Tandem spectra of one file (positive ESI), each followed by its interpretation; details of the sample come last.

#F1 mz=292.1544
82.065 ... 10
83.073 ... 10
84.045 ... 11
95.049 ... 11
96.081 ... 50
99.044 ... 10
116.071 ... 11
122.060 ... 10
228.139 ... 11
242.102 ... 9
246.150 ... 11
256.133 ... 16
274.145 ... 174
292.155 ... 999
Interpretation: Likely formula C16H21NO4 ([M+H]+, ion C16H22NO4+). Estimated probability 0.83. Eluted at 1.9 min.
Ranked candidates for C16H21NO4 [M+H]+: O=C1CC2CC3C(=O)C4(O)N5CCCC13C4(C2)C(O)CC5 (19%) | CC1(O)CC(=O)C23CCC4N5CCC(O5)C42C(=O)CC3C1 (7%) | O=C1C=C2C(O)(CCCN3CCC4=CCC(O)CC423)CO1 (6%) | CC1CC2C(=O)C(O)=C3C=CC[N+]4([O-])CCCC2(O)C34C1 (4%) | other (64%)
Peaks: m/z 292.155 C16H22NO4+ precursor | m/z 274.145 C16H20NO3+ (loss of H2O) | m/z 256.133 C16H18NO2+ (loss of 2 H2O) | m/z 228.139 C15H18NO+ (loss of CH2O2 + H2O) | m/z 122.060 C7H8NO+ | m/z 116.071 C5H10NO2+ | m/z 99.044 C5H7O2+ | m/z 96.081 C6H10N+ | m/z 95.049 C6H7O+ | m/z 84.045 C4H6NO+ | m/z 82.065 C5H8N+

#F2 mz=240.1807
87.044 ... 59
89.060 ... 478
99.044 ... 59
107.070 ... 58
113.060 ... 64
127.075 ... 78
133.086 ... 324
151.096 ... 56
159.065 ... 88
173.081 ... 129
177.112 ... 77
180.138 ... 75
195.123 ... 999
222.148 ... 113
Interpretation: Likely formula C10H22O5 ([M+NH4]+, ion C10H26NO5+). Class: Organooxygen compounds. Estimated probability 0.89. Eluted at 1.9 min.
Ranked candidates for C10H22O5 [M+NH4]+: 3,6,9,12-Tetraoxatetradecan-1-ol, CCOCCOCCOCCOCCO (43%) | other (57%)
Peaks: m/z 195.123 C8H19O5+ (loss of C2H7N) | m/z 177.112 C8H17O4+ (loss of C2H9NO) | m/z 151.096 C6H15O4+ (loss of C4H11NO) | m/z 127.075 C7H11O2+ | m/z 113.060 C6H9O2+ | m/z 107.070 C4H11O3+ | m/z 99.044 C5H7O2+ | m/z 89.060 C4H9O2+ | m/z 87.044 C4H7O2+

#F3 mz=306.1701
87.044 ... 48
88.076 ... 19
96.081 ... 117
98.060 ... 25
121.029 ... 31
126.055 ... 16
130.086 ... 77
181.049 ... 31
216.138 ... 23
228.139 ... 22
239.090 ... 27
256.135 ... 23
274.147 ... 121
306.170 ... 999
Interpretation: Composition C17H24NO4+; not identified further. Estimated probability 0.90. Eluted at 1.9 min.
Peaks: m/z 306.170 C17H24NO4+ precursor | m/z 228.139 C15H18NO+ (loss of C2H6O3) | m/z 216.138 C14H18NO+ (loss of C3H6O3) | m/z 181.049 C9H9O4+ | m/z 130.086 C6H12NO2+ | m/z 126.055 C6H8NO2+ | m/z 121.029 C7H5O2+ | m/z 98.060 C5H8NO+ | m/z 96.081 C6H10N+ | m/z 88.076 C4H10NO+ | m/z 87.044 C4H7O2+

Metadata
Source given for the study: environmental samples
Instrument: Q Exactive
Preparation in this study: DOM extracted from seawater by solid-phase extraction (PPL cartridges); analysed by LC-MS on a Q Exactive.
Run details: extract: solid-phase extraction (PPL); material: coral reef seawater dissolved organic matter; method: Q Exactive LC-MS; setting: coral reef
Dataset: DOM - Curacao Coral Reef
Tags: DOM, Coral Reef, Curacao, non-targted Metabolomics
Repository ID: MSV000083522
